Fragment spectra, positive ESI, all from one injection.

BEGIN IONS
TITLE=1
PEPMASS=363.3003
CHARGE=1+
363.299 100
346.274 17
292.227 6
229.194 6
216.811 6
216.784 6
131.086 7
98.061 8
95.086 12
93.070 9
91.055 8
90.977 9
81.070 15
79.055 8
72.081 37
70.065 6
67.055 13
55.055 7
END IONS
Tentative composition C22H39N2O2+. The spectrum may be mixed. RT 6.1 min. CE 40.
Peak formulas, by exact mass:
55.055 C4H7+
67.055 C5H7+
70.065 C4H8N+
72.081 C4H10N+
79.055 C6H7+
81.070 C6H9+
91.055 C7H7+
93.070 C7H9+
95.086 C7H11+
98.061 C5H8NO+
131.086 C10H11+
292.227 C18H30NO2+
346.274 C22H36NO2+
363.299 precursor

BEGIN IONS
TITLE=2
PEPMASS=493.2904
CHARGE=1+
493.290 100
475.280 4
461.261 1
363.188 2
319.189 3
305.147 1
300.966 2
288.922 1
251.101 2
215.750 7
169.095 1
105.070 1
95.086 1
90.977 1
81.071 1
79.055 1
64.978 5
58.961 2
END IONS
Precursor loses H2O to 475.280. Low-mass fragments fit 105.070 C8H9+, 95.086 C7H11+, 81.071 C6H9+, 79.055 C6H7+. No confident formula. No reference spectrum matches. RT 6.0 min. CE 40.

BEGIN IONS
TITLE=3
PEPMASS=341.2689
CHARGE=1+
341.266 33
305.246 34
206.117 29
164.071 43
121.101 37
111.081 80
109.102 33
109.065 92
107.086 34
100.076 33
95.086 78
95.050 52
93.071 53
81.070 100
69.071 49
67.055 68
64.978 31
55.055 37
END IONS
Low-mass fragments fit 121.101 C9H13+, 111.081 C7H11O+, 109.102 C8H13+, 109.065 C7H9O+, 107.086 C8H11+, 100.076 C5H10NO+, 95.086 C7H11+, 95.050 C6H7O+, 93.071 C7H9+, 81.070 C6H9+, 69.071 C5H9+, 67.055 C5H7+. No confident formula. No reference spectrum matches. The spectrum may be mixed. RT 5.9 min. CE 40.

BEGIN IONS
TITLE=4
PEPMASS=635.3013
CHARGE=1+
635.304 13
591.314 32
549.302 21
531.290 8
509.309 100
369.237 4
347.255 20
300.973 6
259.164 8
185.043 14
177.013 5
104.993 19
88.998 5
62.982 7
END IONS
Precursor loses CO2 to 591.314, C3H2O3 to 549.302. No confident formula. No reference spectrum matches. RT 6.1 min. CE 40.

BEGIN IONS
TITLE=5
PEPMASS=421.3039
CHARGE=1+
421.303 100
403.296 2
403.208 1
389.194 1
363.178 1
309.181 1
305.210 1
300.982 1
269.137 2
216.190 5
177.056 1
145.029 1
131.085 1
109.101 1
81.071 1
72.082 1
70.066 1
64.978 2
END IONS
Low-mass fragments fit 131.085 C10H11+, 109.101 C8H13+, 81.071 C6H9+, 72.082 C4H10N+, 70.066 C4H8N+. No confident formula. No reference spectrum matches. The spectrum may be mixed. RT 6.0 min. CE 40.

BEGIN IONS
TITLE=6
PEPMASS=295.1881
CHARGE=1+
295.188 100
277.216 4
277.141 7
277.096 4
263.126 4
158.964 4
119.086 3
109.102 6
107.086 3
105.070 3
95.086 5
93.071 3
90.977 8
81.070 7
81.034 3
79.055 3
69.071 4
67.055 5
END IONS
Low-mass fragments fit 109.102 C8H13+, 95.086 C7H11+, 93.071 C7H9+, 81.070 C6H9+, 81.034 C5H5O+, 79.055 C6H7+, 69.071 C5H9+, 67.055 C5H7+. No confident formula. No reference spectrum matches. The spectrum may be mixed. RT 6.1 min. CE 40.

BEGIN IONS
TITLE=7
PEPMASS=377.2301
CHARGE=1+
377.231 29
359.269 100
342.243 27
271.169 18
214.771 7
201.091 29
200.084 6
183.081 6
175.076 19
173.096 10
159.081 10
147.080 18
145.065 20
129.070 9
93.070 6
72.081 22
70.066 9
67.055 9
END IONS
Tentative composition C20H34NaO5+. The spectrum may be mixed. RT 6.0 min. CE 40.

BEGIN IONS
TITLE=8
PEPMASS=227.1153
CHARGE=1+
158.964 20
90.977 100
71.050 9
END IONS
The ion is C12H16N2NaO+. Another ion of the same compound would help confirm this. The spectrum may be mixed. RT 6.3 min. CE 40.

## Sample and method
Species: Triticum aestivum
Mass spectrometer: Thermo Q Exactive HF-X Orbitrap
Strain: Zhoumai 22
Material: grain
Extract: 80% methanol
Method: positive polarity, C18
Sample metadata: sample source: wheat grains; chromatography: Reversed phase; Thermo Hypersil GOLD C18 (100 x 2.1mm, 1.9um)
Title: Comparative untargeted metabolomics analysis the wheat grains in cultivars zhengmai 7698 and zhoumai 22
